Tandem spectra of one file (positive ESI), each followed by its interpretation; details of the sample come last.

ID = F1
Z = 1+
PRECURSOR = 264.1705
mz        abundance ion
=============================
237.0656  5.8
226.8939  20.7
208.8825  7.5
166.0864  24.4      C9H12NO2+ loss of C5H10N2
120.0811  27.8      C8H10N+ loss of C6H12N2O2
104.0529  34.3
89.0330   5.8
72.0812   100.0     C4H10N+ loss of C10H12N2O2
70.0657   5.6       C4H8N+ loss of C10H14N2O2
56.0501   7.7       C3H6N+
Ion formula probably C14H22N3O2+. Class: Carboxylic acids and derivatives. Estimated probability 0.70. RT 1.9 min.

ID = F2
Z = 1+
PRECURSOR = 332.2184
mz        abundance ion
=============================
201.1234  24.9      C9H17N2O3+ loss of C6H13NO2
187.1444  3.4
173.1288  100.0     C8H17N2O2+ loss of C7H13NO3
129.1027  5.0       C6H13N2O+
128.1071  3.4
101.0710  14.7      C4H9N2O+
74.0604   12.6      C3H8NO+
72.0811   14.9      C4H10N+
C15H30N3O5+; most likely C15H29N3O5 as [M+H]+. No structure assigned. Estimated probability 1.00. RT 2.1 min.
Chance of each structure for C15H29N3O5 [M+H]+: Thr-Val-Leu, CC(C)CC(NC(=O)C(NC(=O)C(N)C(C)O)C(C)C)C(=O)O: 0.21 | Thr-Val-Ile, CCC(C)C(NC(=O)C(NC(=O)C(N)C(C)O)C(C)C)C(=O)O: 0.09 | something else: 0.70

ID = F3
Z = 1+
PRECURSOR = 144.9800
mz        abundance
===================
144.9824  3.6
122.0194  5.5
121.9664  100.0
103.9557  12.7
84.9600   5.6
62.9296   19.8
Reads as inorganic or metal-containing ion. Estimated probability 0.80. RT 2.1 min.

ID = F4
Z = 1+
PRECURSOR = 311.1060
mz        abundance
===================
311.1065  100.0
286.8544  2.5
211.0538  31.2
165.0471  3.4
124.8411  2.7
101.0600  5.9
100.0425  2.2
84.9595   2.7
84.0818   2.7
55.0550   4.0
Losses from the precursor: C6H10O4 to 165.0471. By mass alone: 101.0600 C5H9O2+, 55.0550 C4H7+. Tentative formulas, best first: C22H15O2+ 0.20. RT 2.2 min.

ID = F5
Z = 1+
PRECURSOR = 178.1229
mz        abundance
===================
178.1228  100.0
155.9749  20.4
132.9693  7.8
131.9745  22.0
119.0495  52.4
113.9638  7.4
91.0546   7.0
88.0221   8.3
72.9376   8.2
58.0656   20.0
Ion formula C11H16NO+; adduct and structure open. RT 1.8 min.

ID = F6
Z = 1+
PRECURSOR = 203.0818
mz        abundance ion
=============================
203.0819  72.1      C11H11N2O2+ (precursor)
196.1965  5.1
188.2433  4.9
157.0761  100.0     C10H9N2+ loss of CH2O2
130.0653  15.4      C9H8N+ loss of C2H3NO2
128.9971  4.2
112.1122  5.0
94.9409   4.1
86.0968   10.2
85.9126   3.9
C11H11N2O2+; most likely C11H10N2O2 as [M+H]+. No structure assigned. A better scan would help confirm this. Estimated probability 0.82. RT 2.0 min.

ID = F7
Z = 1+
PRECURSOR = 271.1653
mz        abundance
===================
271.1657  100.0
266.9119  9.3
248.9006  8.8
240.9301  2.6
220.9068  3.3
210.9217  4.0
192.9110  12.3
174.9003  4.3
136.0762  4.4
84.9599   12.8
Ion formula probably C13H23N2O4+. This ion alone may not settle the call. RT 2.1 min.

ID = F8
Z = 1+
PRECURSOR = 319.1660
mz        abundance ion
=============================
319.1654  100.0     C17H23N2O4+ (precursor)
219.1143  16.9
187.0529  7.0
133.1345  8.2       C6H17N2O+ loss of C11H6O3
127.0870  9.0       C6H11N2O+ loss of C11H12O3
86.0969   11.6      C5H12N+
85.0401   13.3      C3H5N2O+
70.0658   8.0       C4H8N+
Ion formula probably C17H23N2O4+. The call may need more than this one scan. Estimated probability 0.64. RT 2.3 min.

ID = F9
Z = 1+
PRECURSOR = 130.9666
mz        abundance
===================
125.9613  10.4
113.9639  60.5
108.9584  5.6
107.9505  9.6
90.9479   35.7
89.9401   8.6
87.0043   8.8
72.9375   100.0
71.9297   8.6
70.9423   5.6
Reads as inorganic or metal-containing ion. Estimated probability 0.80. RT 2.0 min.

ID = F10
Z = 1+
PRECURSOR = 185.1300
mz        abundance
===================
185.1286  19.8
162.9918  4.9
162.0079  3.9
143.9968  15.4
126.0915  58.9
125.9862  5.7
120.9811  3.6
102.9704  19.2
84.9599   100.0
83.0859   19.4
C9H17N2O2+; most likely C9H16N2O2 as [M+H]+. No structure assigned. Some main peaks are unassigned, so the spectrum may be mixed. RT 1.7 min.

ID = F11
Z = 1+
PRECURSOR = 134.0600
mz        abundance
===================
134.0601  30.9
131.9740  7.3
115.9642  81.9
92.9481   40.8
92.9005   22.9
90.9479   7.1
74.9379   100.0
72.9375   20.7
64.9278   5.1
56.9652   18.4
Ion formula C8H8NO+; adduct and structure open. A better scan would help confirm this. Some main peaks are unassigned, so the spectrum may be mixed. RT 1.7 min.

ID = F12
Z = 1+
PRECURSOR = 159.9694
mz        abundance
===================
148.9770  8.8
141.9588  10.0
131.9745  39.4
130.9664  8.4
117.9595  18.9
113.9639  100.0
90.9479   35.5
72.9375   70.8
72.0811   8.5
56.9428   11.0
Reads as inorganic or metal-containing ion. Estimated probability 0.80. RT 2.1 min.

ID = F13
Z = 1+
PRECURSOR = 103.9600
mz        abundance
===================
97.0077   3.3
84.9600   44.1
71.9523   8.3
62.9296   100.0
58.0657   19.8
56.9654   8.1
Reads as inorganic or metal-containing ion. Estimated probability 0.80. RT 1.9 min.

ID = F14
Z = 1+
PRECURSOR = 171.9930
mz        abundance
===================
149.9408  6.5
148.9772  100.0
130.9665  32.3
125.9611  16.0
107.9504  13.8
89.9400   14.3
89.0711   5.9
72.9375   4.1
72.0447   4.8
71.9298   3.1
Reads as inorganic or metal-containing ion. Estimated probability 0.80. RT 1.7 min.

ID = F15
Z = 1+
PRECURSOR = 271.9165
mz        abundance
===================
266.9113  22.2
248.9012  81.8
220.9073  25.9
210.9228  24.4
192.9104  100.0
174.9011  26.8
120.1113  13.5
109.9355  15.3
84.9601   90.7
Reads as inorganic or metal-containing ion. Estimated probability 0.80. RT 1.9 min.

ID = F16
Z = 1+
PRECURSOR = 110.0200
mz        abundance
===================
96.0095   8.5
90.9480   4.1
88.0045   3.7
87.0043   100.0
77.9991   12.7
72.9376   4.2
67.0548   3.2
Reads as magnesium adduct ion (MgC2H4N3O+). A better scan would help confirm this. Estimated probability 0.90. RT 2.3 min.

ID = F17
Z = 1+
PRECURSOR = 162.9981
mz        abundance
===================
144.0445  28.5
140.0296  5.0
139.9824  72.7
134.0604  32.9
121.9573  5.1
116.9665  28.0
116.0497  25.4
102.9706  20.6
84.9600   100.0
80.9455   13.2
Reads as inorganic or metal-containing ion. Estimated probability 0.80. RT 1.8 min.

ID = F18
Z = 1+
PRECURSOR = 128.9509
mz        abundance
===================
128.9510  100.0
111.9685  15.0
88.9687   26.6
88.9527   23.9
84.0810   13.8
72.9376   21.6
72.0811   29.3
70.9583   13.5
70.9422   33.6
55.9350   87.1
Reads as inorganic or metal-containing ion. Estimated probability 0.80. RT 2.1 min.

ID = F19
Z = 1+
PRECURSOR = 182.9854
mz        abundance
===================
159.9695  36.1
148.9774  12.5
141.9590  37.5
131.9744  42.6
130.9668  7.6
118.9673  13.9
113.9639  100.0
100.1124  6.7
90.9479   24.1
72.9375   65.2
Reads as inorganic or metal-containing ion. Estimated probability 0.80. RT 1.8 min.

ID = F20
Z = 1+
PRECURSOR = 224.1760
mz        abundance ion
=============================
224.1763  58.7      C12H22N3O+ (precursor)
165.0552  6.7
159.9695  18.2
155.9751  7.8
141.9589  25.2
126.1027  43.2      C6H12N3+ loss of C6H10O
113.9639  8.1
109.0762  100.0     C6H9N2+ loss of C6H13NO
93.0703   7.6       C7H9+ loss of C5H13N3O
72.9377   8.2
Ion formula probably C12H22N3O+. The call may need more than this one scan. Estimated probability 0.83. RT 2.1 min.

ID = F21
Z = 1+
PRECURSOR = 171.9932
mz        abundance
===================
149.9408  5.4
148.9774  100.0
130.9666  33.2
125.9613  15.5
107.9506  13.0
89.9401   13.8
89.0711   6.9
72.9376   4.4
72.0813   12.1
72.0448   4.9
Reads as inorganic or metal-containing ion. Estimated probability 0.80. RT 2.3 min.

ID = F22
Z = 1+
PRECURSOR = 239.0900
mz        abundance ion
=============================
239.0919  4.7       C12H15O5+ (precursor)
194.0901  4.3
193.0863  100.0     C11H13O3+ loss of CH2O2
151.0759  17.6      C9H11O2+ loss of C3H4O3
149.0963  7.2       C10H13O+ loss of C2H2O4
135.0810  14.9      C9H11O+ loss of C3H4O4
89.0600   13.3      C4H9O2+ loss of C8H6O3
C12H15O5+; most likely C12H14O5 as [M+H]+. No structure assigned. Estimated probability 0.84. RT 2.0 min.

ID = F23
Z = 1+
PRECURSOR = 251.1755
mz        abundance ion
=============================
251.1754  100.0     C14H23N2O2+ (precursor)
232.9288  12.5
181.0971  23.2      C9H13N2O2+ loss of C5H10
173.0965  3.4       C12H13O+ loss of C2H10N2O
163.0874  32.3      C9H11N2O+ loss of C5H12O
159.8024  3.1
135.0918  23.7      C8H11N2+ loss of C6H12O2
91.9135   3.2
84.9599   6.2
71.0860   7.0       C5H11+ loss of C9H12N2O2
C14H23N2O2+; most likely C14H22N2O2 as [M+H]+. No structure assigned. Class: Benzene and substituted derivatives. Estimated probability 0.90. RT 2.1 min.

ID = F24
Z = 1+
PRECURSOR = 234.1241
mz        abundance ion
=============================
234.1243  100.0     C12H16N3O2+ (precursor)
216.1137  92.6      C12H14N3O+ loss of H2O
216.0484  4.8
211.9414  5.2
198.1031  12.2      C12H12N3+ loss of 2 H2O
193.9303  5.5
171.0922  5.9       C11H11N2+ loss of CH5NO2
134.0717  2.8
Ion formula probably C12H16N3O2+. Estimated probability 0.62. RT 2.3 min.

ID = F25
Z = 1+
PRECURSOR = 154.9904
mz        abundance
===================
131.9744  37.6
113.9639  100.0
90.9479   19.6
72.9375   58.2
Reads as inorganic or metal-containing ion. Estimated probability 0.80. RT 2.3 min.

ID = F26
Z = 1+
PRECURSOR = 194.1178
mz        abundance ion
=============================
194.1178  100.0     C11H16NO2+ (precursor)
136.0478  3.0
135.0442  60.7      C8H7O2+ loss of C3H9N
130.9892  2.9
129.9792  4.0
111.9685  9.1
107.0493  3.5       C7H7O+ loss of C4H9NO
71.9523   4.7
58.0657   17.7      C3H8N+ loss of C8H8O2
C11H16NO2+; most likely C11H16NO2 as [M]+. No structure assigned. A better scan would help confirm this. Estimated probability 0.76. RT 2.1 min.
Chance of each structure for C11H16NO2 [M]+: (4-carboxyphenyl)methyl-trimethylazanium, C[N+](C)(C)Cc1ccc(C(=O)O)cc1: 0.43 | (3-carboxyphenyl)methyl-trimethylazanium, C[N+](C)(C)Cc1cccc(C(=O)O)c1: 0.03 | something else: 0.54

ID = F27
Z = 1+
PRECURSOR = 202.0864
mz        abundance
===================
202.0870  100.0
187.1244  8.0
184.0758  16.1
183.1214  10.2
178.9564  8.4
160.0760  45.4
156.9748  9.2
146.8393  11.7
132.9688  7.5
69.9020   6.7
Losses from the precursor: H2O to 184.0758, C2H2O to 160.0760. Tentative formulas, best first: C12H12NO2+ 0.85. If right, neutral C12H11NO2, [M+H]+. Assuming C12H12NO2+: assigned ions: 184.0758 C12H10NO+, 160.0760 C10H10NO+. RT 1.9 min.

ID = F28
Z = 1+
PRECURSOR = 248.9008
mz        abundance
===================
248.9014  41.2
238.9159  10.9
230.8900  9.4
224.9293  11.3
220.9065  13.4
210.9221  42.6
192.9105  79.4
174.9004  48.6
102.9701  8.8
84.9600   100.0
Reads as inorganic or metal-containing ion. Estimated probability 0.80. RT 1.9 min.

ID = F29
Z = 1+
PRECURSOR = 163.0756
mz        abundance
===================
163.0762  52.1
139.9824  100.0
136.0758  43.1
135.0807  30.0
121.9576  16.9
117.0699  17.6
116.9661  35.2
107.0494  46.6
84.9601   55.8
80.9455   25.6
Ion formula C10H11O2+; adduct and structure open. Some main peaks are unassigned, so the spectrum may be mixed. RT 2.2 min.

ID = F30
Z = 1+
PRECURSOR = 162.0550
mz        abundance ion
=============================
162.0552  100.0     C9H8NO2+ (precursor)
144.0445  8.6       C9H6NO+ loss of H2O
143.9969  1.3
139.9820  4.1
134.0602  10.0      C8H8NO+ loss of CO
120.9810  0.6
116.9659  1.2
116.0496  7.3       C8H6N+ loss of CH2O2
102.9703  2.2
84.9600   12.5
Ion formula probably C9H8NO2+. Estimated probability 0.60. RT 1.7 min.
Chance of each structure for C9H7NO2 [M+H]+: quinoline-2,6-diol, Oc1ccc2nc(O)ccc2c1: 0.06 | Quinoline-4,8-diol, Oc1ccnc2c(O)cccc12: 0.04 | 2,8-Quinolinediol, O=c1ccc2cccc(O)c2[nH]1: 0.04 | 2,4-Quinolinediol, Oc1cc(O)c2ccccc2n1: 0.04 | something else: 0.82

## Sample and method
Organism: Rattus norvegicus
Instrument: Q Exactive
Preparation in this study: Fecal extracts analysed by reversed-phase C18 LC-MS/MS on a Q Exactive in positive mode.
Setting: normal light-dark cycle
Material: feces
Treatment: prebiotic diet
Study: ONR Primary - Rat - fecal
MassIVE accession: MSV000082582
